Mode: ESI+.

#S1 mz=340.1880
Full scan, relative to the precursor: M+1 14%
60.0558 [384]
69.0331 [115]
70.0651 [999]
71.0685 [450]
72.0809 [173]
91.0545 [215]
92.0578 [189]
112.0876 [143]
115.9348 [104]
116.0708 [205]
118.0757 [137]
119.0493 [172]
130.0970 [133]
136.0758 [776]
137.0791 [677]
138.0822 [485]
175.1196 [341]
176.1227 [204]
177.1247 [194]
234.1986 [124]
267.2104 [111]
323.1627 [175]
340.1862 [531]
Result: Mass differences fit NH3 to 323.1627. Fragments with one fitting formula: 136.0758 C8H10NO+, 130.0970 C5H12N3O+, 116.0708 C5H10NO2+, 91.0545 C7H7+, 72.0809 C4H10N+, 70.0651 C4H8N+, 69.0331 C4H5O+. Retention 12.5 min. Energy setting: 50.

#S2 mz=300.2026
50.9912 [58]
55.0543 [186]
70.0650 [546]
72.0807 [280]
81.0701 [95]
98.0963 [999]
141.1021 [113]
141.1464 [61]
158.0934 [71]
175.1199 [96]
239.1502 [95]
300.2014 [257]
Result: Ion C13H26N5O3+, likely [M+H]+ of C13H25N5O3; structure open. Confidence 0.84. Retention 7.8 min. Energy setting: 50.
Assigned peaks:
  55.0543: C4H7+
  70.0650: C4H8N+
  72.0807: C4H10N+
  81.0701: C6H9+
  98.0963: C6H12N+
  141.1021: C7H13N2O+
  239.1502: C11H19N4O2+
  300.2014: C13H26N5O3+ precursor

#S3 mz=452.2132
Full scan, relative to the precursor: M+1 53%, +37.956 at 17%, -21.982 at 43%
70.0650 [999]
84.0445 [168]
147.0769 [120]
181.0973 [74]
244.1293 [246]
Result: Fragments with one fitting formula: 84.0445 C4H6NO+, 70.0650 C4H8N+. Retention 7.4 min. Energy setting: 50.

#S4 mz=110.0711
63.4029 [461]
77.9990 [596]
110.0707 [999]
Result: Composition C5H8N3+; not identified further. May be an in-source fragment. Retention 0.5 min. Energy setting: 50.

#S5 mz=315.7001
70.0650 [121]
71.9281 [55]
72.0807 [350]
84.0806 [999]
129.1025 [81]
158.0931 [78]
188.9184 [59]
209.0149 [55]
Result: Fragments with one fitting formula: 84.0806 C5H10N+, 72.0807 C4H10N+, 70.0650 C4H8N+. Retention 15.0 min. Energy setting: 50.

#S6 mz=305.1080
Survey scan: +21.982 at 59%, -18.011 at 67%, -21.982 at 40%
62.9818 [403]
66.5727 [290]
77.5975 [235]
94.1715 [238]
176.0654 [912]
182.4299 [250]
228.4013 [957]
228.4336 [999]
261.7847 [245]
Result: Best ion formula, uncertain: C12H22N2O3PS+. Much of the strong signal is not assigned to this ion. Retention 8.2 min. Energy setting: 50.

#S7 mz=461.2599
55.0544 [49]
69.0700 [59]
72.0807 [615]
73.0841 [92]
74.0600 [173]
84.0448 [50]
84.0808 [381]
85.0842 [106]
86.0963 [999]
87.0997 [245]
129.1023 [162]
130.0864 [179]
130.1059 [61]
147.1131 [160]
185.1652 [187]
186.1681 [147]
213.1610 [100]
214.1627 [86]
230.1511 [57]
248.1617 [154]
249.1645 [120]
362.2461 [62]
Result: Ion C20H37N4O8+, likely [M+H]+ of C20H36N4O8; structure open. A better scan would help confirm this. Confidence 0.93. The spectrum may be mixed. Retention 7.4 min. Energy setting: 50.
Assigned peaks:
  55.0544: C4H7+
  69.0700: C5H9+
  72.0807: C4H10N+
  74.0600: C3H8NO+
  84.0448: C4H6NO+
  84.0808: C5H10N+
  86.0963: C5H12N+
  129.1023: C6H13N2O+
  130.0864: C6H12NO2+
  147.1131: C6H15N2O2+
  185.1652: C10H21N2O+

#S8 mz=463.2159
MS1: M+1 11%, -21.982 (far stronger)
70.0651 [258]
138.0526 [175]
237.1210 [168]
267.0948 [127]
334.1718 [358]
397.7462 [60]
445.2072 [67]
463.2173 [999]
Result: Ion C20H32N4NaO7+, likely [M+Na]+ of C20H32N4O7; structure open. Confidence 0.99. Retention 7.2 min. Energy setting: 50.
Assigned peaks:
  70.0651: C4H8N+
  138.0526: C5H9NNaO2+
  237.1210: C10H18N2NaO3+
  267.0948: C10H16N2NaO5+
  463.2173: C20H32N4NaO7+ precursor
Possible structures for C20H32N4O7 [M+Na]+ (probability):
  CC(C)C(NC(=O)C1CCCN1)C(=O)N1CCCC1C(=O)NC(CCC(=O)O)C(=O)O (in silico) 0.05
  CC(C)C(N)C(=O)N1CCCC1C(=O)N1CCCC1C(=O)NC(CCC(=O)O)C(=O)O (in silico) 0.04
  CC(C)C(NC(=O)C1CCCN1C(=O)C(N)CCC(=O)O)C(=O)N1CCCC1C(=O)O (in silico) 0.03
  not listed 0.88

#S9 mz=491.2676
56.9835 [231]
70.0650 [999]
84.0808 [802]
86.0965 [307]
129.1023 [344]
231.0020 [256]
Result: Fragments with one fitting formula: 129.1023 C6H13N2O+, 86.0965 C5H12N+, 84.0808 C5H10N+, 70.0650 C4H8N+. The spectrum may be mixed. Retention 15.8 min. Energy setting: 50.

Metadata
Sample origin: Escherichia coli
Instrument: Thermo Orbitrap Exploris 240
Sample: time: 0 h; treatment: untreated growth control; material: culture supernatant; strain: clinical isolate
Project: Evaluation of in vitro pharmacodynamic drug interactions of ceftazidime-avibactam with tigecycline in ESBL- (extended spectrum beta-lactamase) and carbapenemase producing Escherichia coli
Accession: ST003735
